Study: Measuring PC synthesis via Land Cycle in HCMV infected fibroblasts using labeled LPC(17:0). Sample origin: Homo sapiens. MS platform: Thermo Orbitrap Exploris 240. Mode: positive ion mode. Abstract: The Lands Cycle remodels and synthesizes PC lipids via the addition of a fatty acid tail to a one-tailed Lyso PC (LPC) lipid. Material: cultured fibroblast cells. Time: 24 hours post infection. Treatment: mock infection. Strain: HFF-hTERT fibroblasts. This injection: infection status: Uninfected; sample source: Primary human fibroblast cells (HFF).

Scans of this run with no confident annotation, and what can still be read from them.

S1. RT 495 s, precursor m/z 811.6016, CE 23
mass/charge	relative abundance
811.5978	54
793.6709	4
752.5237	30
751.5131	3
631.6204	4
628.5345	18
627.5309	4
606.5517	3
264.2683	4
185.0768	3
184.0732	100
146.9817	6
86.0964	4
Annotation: A weak lead: PC 38:4, C46H84NO8P, [M+H]+. What was isolated is the M+1 isotope of that ion. (p = 0.68) The spectrum may be mixed.

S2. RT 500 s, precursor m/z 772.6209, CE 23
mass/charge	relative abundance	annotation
772.6212	21	C44H87NO7P+ (precursor)
184.0732	100	C5H15NO4P+
Annotation: Probably PC O-36:2, C44H86NO7P, as [M+H]+. (p = 0.90)

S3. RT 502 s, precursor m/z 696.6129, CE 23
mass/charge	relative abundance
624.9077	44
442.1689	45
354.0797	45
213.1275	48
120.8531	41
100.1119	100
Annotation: Tentative composition C42H82NO6+.

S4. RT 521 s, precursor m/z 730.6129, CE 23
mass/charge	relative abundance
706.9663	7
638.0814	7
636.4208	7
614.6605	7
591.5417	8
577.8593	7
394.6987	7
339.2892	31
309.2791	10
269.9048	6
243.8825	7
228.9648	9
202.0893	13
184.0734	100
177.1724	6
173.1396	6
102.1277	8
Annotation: No confident formula. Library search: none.

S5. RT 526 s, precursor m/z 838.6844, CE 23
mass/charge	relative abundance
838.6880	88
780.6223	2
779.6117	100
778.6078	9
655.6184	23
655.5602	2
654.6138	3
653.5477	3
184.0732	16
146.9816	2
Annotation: The ion is C47H95N2NaO6P+. What was isolated is the M+1 isotope of that ion.

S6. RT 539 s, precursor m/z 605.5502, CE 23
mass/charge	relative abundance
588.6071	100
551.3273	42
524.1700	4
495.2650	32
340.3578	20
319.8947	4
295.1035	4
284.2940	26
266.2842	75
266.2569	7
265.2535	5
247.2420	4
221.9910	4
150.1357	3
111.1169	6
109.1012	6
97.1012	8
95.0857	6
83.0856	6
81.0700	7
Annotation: The ion is C39H73O4+. A better scan would help confirm this. Much of the strong signal is not assigned to this ion.

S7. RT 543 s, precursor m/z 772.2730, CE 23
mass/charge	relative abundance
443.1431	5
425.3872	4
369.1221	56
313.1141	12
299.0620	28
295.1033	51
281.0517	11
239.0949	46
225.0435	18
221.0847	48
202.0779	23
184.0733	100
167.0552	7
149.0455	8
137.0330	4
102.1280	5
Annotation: No confident formula. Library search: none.

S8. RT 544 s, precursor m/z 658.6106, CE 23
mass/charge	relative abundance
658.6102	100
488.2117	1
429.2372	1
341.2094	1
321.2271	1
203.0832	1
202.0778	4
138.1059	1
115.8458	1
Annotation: Tentative composition C41H81NNaO3+. Another ion of the same compound would help confirm this.

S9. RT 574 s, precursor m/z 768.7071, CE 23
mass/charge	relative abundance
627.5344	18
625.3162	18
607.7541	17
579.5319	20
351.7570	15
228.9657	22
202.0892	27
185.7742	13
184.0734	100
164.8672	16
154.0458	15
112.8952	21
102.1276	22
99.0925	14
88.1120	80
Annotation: No confident formula. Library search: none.

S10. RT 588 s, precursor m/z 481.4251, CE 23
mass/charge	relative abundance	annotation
481.4246	100	C30H57O4+ (precursor)
361.1151	1
228.9710	1
211.2054	2	C14H27O+
155.1430	3	C10H19O+
133.0860	1
127.1117	3	C8H15O+
123.1167	1	C9H15+
109.1010	2	C8H13+
99.0802	2	C6H11O+
95.0854	3	C7H11+
89.0597	1
85.1012	2	C6H13+
83.0855	2	C6H11+
81.0698	6	C6H9+
71.0855	3	C5H11+
67.0540	1	C5H7+
57.0698	3	C4H9+
53.0085	1
51.9940	1	C3O+•
Annotation: Tentative composition C30H57O4+.

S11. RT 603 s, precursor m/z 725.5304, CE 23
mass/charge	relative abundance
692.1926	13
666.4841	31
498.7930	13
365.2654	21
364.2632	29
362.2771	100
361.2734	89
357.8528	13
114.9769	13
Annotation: The ion is C41H75NO7P+. What was isolated is the M+1 isotope of that ion.

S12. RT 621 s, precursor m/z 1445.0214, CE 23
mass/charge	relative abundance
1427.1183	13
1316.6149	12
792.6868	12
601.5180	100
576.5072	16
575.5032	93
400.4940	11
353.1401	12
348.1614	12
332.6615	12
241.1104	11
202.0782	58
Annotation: Tentative composition C79H148NO17P2+. Much of the strong signal is not assigned to this ion.

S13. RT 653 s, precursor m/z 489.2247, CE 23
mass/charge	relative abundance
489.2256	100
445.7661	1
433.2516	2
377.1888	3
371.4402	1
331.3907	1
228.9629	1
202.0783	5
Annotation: No confident formula. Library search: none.

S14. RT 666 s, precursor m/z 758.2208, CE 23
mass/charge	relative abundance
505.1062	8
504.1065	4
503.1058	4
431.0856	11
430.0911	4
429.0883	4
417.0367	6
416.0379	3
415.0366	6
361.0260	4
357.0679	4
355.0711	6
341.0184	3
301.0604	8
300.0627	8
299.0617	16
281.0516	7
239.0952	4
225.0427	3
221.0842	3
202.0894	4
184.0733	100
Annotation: Reads as siloxane background ion. A better scan would help confirm this. (p = 0.93)

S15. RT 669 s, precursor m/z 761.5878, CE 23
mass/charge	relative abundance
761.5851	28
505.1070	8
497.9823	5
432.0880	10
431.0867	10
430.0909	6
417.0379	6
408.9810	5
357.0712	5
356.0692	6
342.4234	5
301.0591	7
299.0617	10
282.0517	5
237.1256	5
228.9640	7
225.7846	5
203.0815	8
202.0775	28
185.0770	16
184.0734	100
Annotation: Lipid PC 34:1 (C42H82NO8P, [M+H]+); chains and positions are not fixed. What was isolated is the M+1 isotope of that ion. (p = 0.90) The spectrum may be mixed.
